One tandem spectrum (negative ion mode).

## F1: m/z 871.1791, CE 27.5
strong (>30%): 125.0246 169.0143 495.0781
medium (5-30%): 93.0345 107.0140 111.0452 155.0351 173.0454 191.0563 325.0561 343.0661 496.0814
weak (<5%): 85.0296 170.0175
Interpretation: Main product ions: 495.0781 C21H19O14-, 169.0143 C7H5O5-, 125.0246 C6H5O3-. Tentative composition C36H39O25-.

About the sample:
Species named by the depositors: Calliandra haematocephala
MS platform: Q Exactive
Project: Reference metabolome of Calliandra haematocephala, several tissues, redundant spectra removed
